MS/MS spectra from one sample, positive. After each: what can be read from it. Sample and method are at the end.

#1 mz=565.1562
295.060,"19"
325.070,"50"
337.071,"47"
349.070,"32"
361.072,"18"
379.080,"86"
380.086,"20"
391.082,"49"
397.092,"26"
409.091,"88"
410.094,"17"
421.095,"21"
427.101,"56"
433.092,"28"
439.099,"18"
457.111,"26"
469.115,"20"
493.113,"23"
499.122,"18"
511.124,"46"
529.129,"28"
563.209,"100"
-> The ion is C26H29O14+. Retention time: 3.5 min.

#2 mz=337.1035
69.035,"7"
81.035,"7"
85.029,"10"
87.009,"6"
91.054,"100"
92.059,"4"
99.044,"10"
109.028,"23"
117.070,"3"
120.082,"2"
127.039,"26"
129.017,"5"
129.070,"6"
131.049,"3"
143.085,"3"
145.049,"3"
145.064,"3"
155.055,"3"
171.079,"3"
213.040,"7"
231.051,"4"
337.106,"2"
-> [M+Na]+ of C18H18O5; a weak lead is p-Hydroxyphenethyl trans-ferulate, COc1cc(C=CC(=O)OCCc2ccc(O)cc2)ccc1O or something close to it. This scan alone may not settle the call. Retention time: 3.5 min.
Annotated peaks: m/z 337.106 C18H18NaO5+ (precursor); m/z 129.070 C10H9+; m/z 129.017 C5H5O4+; m/z 127.039 C6H7O3+; m/z 109.028 C6H5O2+; m/z 99.044 C5H7O2+; m/z 91.054 C7H7+; m/z 85.029 C4H5O2+
Structure candidates for C18H18O5 [M+Na]+, most likely first: p-Hydroxyphenethyl trans-ferulate, COc1cc(C=CC(=O)OCCc2ccc(O)cc2)ccc1O 0.10; none of these 0.90

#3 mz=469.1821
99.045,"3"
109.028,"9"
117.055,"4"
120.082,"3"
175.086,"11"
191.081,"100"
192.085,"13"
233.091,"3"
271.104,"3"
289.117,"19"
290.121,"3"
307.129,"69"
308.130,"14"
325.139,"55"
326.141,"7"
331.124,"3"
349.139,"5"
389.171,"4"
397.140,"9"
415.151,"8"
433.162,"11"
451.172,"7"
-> Best ion formula, uncertain: C21H29N2O10+. Retention time: 3.8 min.
Annotated peaks: m/z 451.172 C21H27N2O9+ (loss of H2O); m/z 433.162 C21H25N2O8+ (loss of 2 H2O); m/z 415.151 C21H23N2O7+ (loss of 3 H2O); m/z 397.140 C21H21N2O6+ (loss of H8O4); m/z 389.171 C20H25N2O6+ (loss of CH4O4); m/z 349.139 C17H21N2O6+ (loss of C4H8O4); m/z 325.139 C15H21N2O6+ (loss of C6H8O4); m/z 307.129 C15H19N2O5+ (loss of C6H10O5); m/z 289.117 C15H17N2O4+ (loss of C6H12O6); m/z 191.081 C10H11N2O2+; m/z 175.086 C10H11N2O+; m/z 117.055 C5H9O3+; m/z 109.028 C6H5O2+

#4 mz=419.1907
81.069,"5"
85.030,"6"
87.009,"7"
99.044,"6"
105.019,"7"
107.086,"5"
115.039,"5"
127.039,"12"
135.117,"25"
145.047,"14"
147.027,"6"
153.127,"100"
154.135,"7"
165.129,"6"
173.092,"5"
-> Best ion formula, uncertain: C19H31O10+. Retention time: 4.2 min.
Annotated peaks: m/z 153.127 C10H17O+; m/z 135.117 C10H15+; m/z 127.039 C6H7O3+; m/z 115.039 C5H7O3+; m/z 105.019 C3H5O4+; m/z 99.044 C5H7O2+; m/z 81.069 C6H9+

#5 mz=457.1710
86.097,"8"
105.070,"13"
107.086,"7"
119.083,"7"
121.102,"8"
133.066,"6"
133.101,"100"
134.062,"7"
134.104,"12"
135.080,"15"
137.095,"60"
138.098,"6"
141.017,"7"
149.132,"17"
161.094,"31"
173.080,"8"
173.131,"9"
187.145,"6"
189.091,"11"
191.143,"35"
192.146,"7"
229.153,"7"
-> Small ions: 149.132 C11H17+, 133.101 C10H13+, 121.102 C9H13+, 107.086 C8H11+, 105.070 C8H9+, 86.097 C5H12N+. Retention time: 4.2 min.

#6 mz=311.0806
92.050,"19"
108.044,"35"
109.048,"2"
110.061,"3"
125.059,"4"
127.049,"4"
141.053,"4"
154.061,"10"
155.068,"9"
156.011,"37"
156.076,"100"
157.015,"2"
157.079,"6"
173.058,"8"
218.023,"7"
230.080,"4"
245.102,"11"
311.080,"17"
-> [M+H]+ of C12H14N4O4S, probably Sulfadimethoxine, COc1cc(NS(=O)(=O)c2ccc(N)cc2)nc(OC)n1. Retention time: 4.4 min.
Annotated peaks: m/z 311.080 C12H15N4O4S+ (precursor); m/z 245.102 C12H13N4O2+ (loss of H2O2S); m/z 218.023 C6H8N3O4S+ (loss of C6H7N); m/z 156.076 C6H10N3O2+ (loss of C6H5NO2S); m/z 156.011 C6H6NO2S+ (loss of C6H9N3O2); m/z 154.061 C6H8N3O2+ (loss of C6H7NO2S); m/z 108.044 C6H6NO+; m/z 92.050 C6H6N+
Structure candidates for C12H14N4O4S [M+H]+, most likely first: Sulfadimethoxine, COc1cc(NS(=O)(=O)c2ccc(N)cc2)nc(OC)n1 0.79; sulphamoprine, COc1cc(OC)nc(NS(=O)(=O)c2ccc(N)cc2)n1 0.09; Sulfadoxine, COc1ncnc(NS(=O)(=O)c2ccc(N)cc2)c1OC 0.05; none of these 0.07

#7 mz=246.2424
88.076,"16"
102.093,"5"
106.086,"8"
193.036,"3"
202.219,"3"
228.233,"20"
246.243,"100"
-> The ion is C14H32NO2+. This scan alone may not settle the call. Retention time: 5.1 min.
Annotated peaks: m/z 246.243 C14H32NO2+ (precursor); m/z 228.233 C14H30NO+ (loss of H2O)

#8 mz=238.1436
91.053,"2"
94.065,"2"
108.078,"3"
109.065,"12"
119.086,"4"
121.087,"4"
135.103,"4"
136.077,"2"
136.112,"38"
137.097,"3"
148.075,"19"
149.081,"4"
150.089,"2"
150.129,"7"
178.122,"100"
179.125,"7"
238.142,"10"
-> C13H20NO3+; most likely C13H19NO3 as [M+H]+. No structure assigned. Retention time: 5.5 min.
Annotated peaks: m/z 238.142 C13H20NO3+ (precursor); m/z 178.122 C11H16NO+ (loss of C2H4O2); m/z 150.129 C10H16N+ (loss of C3H4O3); m/z 148.075 C9H10NO+ (loss of C4H10O2); m/z 136.112 C9H14N+ (loss of C4H6O3); m/z 121.087 C5H13O3+ (loss of C8H7N); m/z 119.086 C9H11+ (loss of C4H9NO3); m/z 109.065 C7H9O+ (loss of C6H11NO2)

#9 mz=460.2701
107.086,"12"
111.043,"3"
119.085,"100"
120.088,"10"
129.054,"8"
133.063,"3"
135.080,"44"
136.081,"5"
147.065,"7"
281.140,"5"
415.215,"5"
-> Small ions: 135.080 C9H11O+, 129.054 C6H9O3+, 119.085 C9H11+, 107.086 C8H11+. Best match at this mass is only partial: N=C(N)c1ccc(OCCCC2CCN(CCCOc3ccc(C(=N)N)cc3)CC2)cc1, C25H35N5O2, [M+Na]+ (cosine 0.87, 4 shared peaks). Retention time: 6.3 min.

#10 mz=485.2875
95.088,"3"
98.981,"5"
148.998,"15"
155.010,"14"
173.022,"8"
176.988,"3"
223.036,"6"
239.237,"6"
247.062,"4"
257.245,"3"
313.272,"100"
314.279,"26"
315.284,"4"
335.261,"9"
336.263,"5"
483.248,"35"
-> Likely the lipid LPG 16:0 (C22H45O9P, [M+H]+). This scan alone may not settle the call. Retention time: 7.1 min.
Annotated peaks: m/z 313.272 C19H37O3+ (loss of C3H9O6P); m/z 239.237 C16H31O+; m/z 223.036 C7H12O6P+; m/z 155.010 C3H8O5P+

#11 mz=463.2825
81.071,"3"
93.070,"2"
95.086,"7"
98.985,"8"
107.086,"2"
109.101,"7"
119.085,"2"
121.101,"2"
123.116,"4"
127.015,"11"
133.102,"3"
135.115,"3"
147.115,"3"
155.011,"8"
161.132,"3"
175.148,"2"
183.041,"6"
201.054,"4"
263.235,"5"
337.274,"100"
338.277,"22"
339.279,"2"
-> [M+H]+ of C23H43O7P; a weak lead is CCCCCC=CCC=CCCCCCCCC(=O)OCC(O)COP(=O)(O)OCC or something close to it. Likely class: Glycerophospholipids. Retention time: 7.5 min.
Annotated peaks: m/z 337.274 C21H37O3+ (loss of C2H7O4P); m/z 201.054 C12H9O3+; m/z 183.041 C5H12O5P+; m/z 155.011 C3H8O5P+; m/z 127.015 C2H8O4P+; m/z 123.116 C9H15+; m/z 109.101 C8H13+; m/z 98.985 H4O4P+; m/z 95.086 C7H11+
Structure candidates for C23H43O7P [M+H]+, most likely first: CCCCCC=CCC=CCCCCCCCC(=O)OCC(O)COP(=O)(O)OCC 0.41; CCCCCC=CCC=CCCCCCCCC(=O)OC(CO)COP(=O)(O)OCC (in silico) 0.05; none of these 0.54

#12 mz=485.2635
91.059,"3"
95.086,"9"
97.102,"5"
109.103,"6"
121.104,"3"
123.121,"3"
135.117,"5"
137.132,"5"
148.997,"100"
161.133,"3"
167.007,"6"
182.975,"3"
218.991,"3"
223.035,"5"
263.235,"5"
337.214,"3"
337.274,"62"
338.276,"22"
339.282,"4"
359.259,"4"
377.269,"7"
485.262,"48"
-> [M+Na]+ of C23H43O7P; a weak lead is CCCCCC=CCC=CCCCCCCCC(=O)OCC(O)COP(=O)(O)OCC or something close to it. Retention time: 7.5 min.
Annotated peaks: m/z 485.262 C23H43NaO7P+ (precursor); m/z 377.269 C23H37O4+ (loss of H6NaO3P); m/z 337.274 C21H37O3+ (loss of C2H6NaO4P); m/z 263.235 C16H32NaO+; m/z 223.035 C5H13NaO6P+; m/z 167.007 C2H9NaO5P+; m/z 148.997 C2H7NaO4P+; m/z 137.132 C10H17+; m/z 135.117 C10H15+; m/z 97.102 C7H13+; m/z 95.086 C7H11+
Structure candidates for C23H43O7P [M+Na]+, most likely first: CCCCCC=CCC=CCCCCCCCC(=O)OCC(O)COP(=O)(O)OCC 0.35; CCCCCC=CCC=CCCCCCCCC(=O)OCC(O)COP(=O)(OC)OC (in silico) 0.07; none of these 0.58

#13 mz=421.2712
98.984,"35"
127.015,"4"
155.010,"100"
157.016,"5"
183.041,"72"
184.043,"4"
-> Best ion formula, uncertain: C21H42O6P+. Retention time: 7.9 min.
Annotated peaks: m/z 183.041 C5H12O5P+; m/z 155.010 C3H8O5P+; m/z 98.984 H4O4P+

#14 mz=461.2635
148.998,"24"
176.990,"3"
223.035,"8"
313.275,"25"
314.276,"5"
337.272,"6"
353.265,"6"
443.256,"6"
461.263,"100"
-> [M+Na]+ of C21H43O7P; a weak lead is CCCCCCCCCCCCCCCC(=O)OCC(O)COP(=O)(O)OCC or something close to it. Likely class: Glycerophospholipids. Retention time: 7.9 min.
Annotated peaks: m/z 461.263 C21H43NaO7P+ (precursor); m/z 353.265 C19H38NaO4+ (loss of C2H5O3P); m/z 337.272 C19H38NaO3+ (loss of C2H5O4P); m/z 313.275 C19H37O3+ (loss of C2H6NaO4P); m/z 223.035 C5H13NaO6P+; m/z 148.998 C2H7NaO4P+
Structure candidates for C21H43O7P [M+Na]+, most likely first: CCCCCCCCCCCCCCCC(=O)OCC(O)COP(=O)(O)OCC 0.69; none of these 0.31

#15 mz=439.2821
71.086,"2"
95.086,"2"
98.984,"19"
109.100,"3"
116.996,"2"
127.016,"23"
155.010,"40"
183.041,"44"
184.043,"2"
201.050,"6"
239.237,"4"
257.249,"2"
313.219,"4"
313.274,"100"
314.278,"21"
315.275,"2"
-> [M+H]+ of C21H43O7P; a weak lead is CCCCCCCCCCCCCCCC(=O)OCC(O)COP(=O)(O)OCC or something close to it. Likely class: Glycerophospholipids. Retention time: 7.9 min.
Annotated peaks: m/z 313.274 C19H37O3+ (loss of C2H7O4P); m/z 239.237 C16H31O+; m/z 183.041 C5H12O5P+; m/z 155.010 C3H8O5P+; m/z 127.016 C2H8O4P+; m/z 98.984 H4O4P+
Structure candidates for C21H43O7P [M+H]+, most likely first: CCCCCCCCCCCCCCCC(=O)OCC(O)COP(=O)(O)OCC 0.69; CCCCCCCCCCCCCCCC(=O)OCC(O)COP(=O)(OC)OC 0.07; none of these 0.24

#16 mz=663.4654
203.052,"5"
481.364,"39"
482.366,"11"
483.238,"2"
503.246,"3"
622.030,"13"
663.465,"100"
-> Best ion formula, uncertain: C33H68NaO11+. Another ion of the same compound would help confirm this. Retention time: 8.1 min.

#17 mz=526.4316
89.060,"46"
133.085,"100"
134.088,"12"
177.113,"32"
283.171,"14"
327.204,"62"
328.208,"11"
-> C27H60NO8+; most likely C27H56O8 as [M+NH4]+. No structure assigned. Likely class: Organooxygen compounds. This scan alone may not settle the call. Retention time: 8.1 min.
Structure candidates for C27H56O8 [M+NH4]+, most likely first: CCCCCCCCCCCCCOCCOCCOCCOCCOCCOCCOCCO 0.15; CCCCCCCCCCCC(C)OCCOCCOCCOCCOCCOCCOCCO (in silico) 0.08; none of these 0.77

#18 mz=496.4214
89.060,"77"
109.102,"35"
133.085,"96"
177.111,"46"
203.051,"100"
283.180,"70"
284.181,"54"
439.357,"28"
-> Best ion formula, uncertain: C26H58NO7+. This scan alone may not settle the call. Retention time: 8.5 min.

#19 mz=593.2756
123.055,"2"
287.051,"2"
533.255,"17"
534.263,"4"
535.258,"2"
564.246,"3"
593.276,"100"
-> Best ion formula, uncertain: C35H37N4O5+. Retention time: 8.8 min.
Annotated peaks: m/z 593.276 C35H37N4O5+ (precursor); m/z 564.246 C34H34N3O5+ (loss of CH3N); m/z 533.255 C33H33N4O3+ (loss of C2H4O2); m/z 123.055 C6H7N2O+

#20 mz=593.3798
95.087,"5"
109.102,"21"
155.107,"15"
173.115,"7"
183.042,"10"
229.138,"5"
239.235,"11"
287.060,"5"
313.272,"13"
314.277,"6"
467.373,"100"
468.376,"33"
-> C30H58O9P+; most likely C30H57O9P as [M+H]+. No structure assigned. Retention time: 9.3 min.
Annotated peaks: m/z 467.373 C28H51O5+ (loss of C2H7O4P); m/z 313.272 C19H37O3+; m/z 183.042 C5H12O5P+; m/z 155.107 C9H15O2+; m/z 109.102 C8H13+
Structure candidates for C30H57O9P [M+H]+, most likely first: CCCCCCCCCCCCCCCC(=O)OCC(COP(=O)(O)OCC)OC(=O)CCCCCCCC=O (in silico) 0.20; none of these 0.80

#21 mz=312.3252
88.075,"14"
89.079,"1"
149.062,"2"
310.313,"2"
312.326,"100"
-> C20H42NO+; most likely C20H41NO as [M+H]+. No structure assigned. This scan alone may not settle the call. Retention time: 9.4 min.
Annotated peaks: m/z 312.326 C20H42NO+ (precursor); m/z 88.075 C4H10NO+
Structure candidates for C20H41NO [M+H]+, most likely first: N-hexadecylbutanamide, CCCCCCCCCCCCCCCCNC(=O)CCC 0.42; none of these 0.58

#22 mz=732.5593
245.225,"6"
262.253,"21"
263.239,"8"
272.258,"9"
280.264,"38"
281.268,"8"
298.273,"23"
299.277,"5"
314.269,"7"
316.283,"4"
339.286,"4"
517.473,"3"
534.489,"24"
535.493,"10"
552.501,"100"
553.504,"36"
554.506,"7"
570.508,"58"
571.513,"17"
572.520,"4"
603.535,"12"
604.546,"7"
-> The ion is C40H78NO10+. Retention time: 9.6 min.
Annotated peaks: m/z 603.535 C39H71O4+ (loss of CH7NO6); m/z 570.508 C34H68NO5+ (loss of C6H10O5); m/z 534.489 C34H64NO3+ (loss of C6H14O7); m/z 314.269 C18H36NO3+; m/z 298.273 C18H36NO2+; m/z 280.264 C18H34NO+; m/z 272.258 C16H34NO2+; m/z 262.253 C18H32N+; m/z 245.225 C18H29+

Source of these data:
Source given for the study: food metagenome
Instrument: maXis
Method: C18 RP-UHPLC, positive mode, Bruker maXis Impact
Food type: Fig_raw
Setting: food
Material: fig
Extract: ethanol
Study: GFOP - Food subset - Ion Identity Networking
